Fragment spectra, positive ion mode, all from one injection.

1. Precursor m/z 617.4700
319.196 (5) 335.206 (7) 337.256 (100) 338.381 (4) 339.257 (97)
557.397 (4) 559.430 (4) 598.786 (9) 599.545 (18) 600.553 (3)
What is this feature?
Tentative composition C36H66NaO6+. This scan alone may not settle the call. Retention time: 8.5 min.

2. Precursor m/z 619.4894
337.235 (4) [C18H34NaO4+] 339.250 (78) [C18H36NaO4+] 619.489 (100) [C36H68NaO6+ (precursor)]
Which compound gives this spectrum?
Tentative composition C36H68NaO6+. (p = 0.61). Retention time: 8.5 min.

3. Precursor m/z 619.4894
337.319 (4) 339.248 (100) [C18H36NaO4+]
What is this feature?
Tentative composition C36H68NaO6+. This scan alone may not settle the call. (p = 0.85). Retention time: 8.5 min.

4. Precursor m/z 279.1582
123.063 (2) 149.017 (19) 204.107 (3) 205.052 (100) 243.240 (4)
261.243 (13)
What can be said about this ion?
Ion formula C16H23O4+; adduct and structure open. This scan alone may not settle the call. Much of the strong signal is not assigned to this ion. Retention time: 8.2 min.

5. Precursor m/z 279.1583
95.085 (9) [C7H11+] 109.101 (7) [C8H13+] 123.117 (5) [C9H15+] 135.117 (4) [C10H15+] 137.133 (4) [C10H17+]
149.023 (100) [C8H5O3+] 151.149 (2) 209.153 (4) [C13H21O2+ loss of C3H2O2] 219.211 (2) 261.221 (4)
Annotation?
[M+H]+ of C16H22O4; a weak lead is Dibutyl phthalate, CCCCOC(=O)c1ccccc1C(=O)OCCCC or something close to it. Class: Benzene and substituted derivatives. (p = 0.51). Retention time: 8.4 min.
Chance of each structure for C16H22O4 [M+H]+: Dibutyl phthalate, CCCCOC(=O)c1ccccc1C(=O)OCCCC: 0.51; Diisobutyl phthalate, CC(C)COC(=O)c1ccccc1C(=O)OCC(C)C: 0.07; MEHP, CCCCC(CC)COC(=O)c1ccccc1C(=O)O: 0.05; none of these: 0.37

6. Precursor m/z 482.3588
104.107 (100) [C5H14NO+] 125.000 (3) 133.086 (2) 184.073 (20) [C5H15NO4P+] 421.208 (3)
482.359 (59) [C24H53NO6P+ (precursor)]
What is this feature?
Probably LPC O-16:0, C24H52NO6P, as [M+H]+. (p = 0.83). Retention time: 8.3 min.

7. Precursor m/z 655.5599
104.992 (9) 184.073 (3) 301.140 (17) 301.211 (100) [C15H29N2O4+] 373.165 (13)
374.189 (4) 375.183 (51) 377.197 (8) 543.185 (3) 573.417 (7)
Which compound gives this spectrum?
Tentative composition C38H75N2O6+. This scan alone may not settle the call. (p = 0.74). Retention time: 8.6 min.

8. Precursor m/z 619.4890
337.180 (4) 338.282 (3) 339.215 (100) [C19H31O5+] 340.178 (2) 601.422 (2)
Identity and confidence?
Tentative composition C36H68NaO6+. This scan alone may not settle the call. (p = 0.82). Retention time: 8.7 min.

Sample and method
Organism: Homo sapiens
Instrument: LTQ Velos ETD
Preparation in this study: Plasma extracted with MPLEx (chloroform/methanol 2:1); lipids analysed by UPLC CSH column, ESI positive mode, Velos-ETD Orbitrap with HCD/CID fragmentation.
Material: blood plasma
Clinical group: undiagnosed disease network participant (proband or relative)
Method: LC-MS/MS lipidomics, positive mode
Title: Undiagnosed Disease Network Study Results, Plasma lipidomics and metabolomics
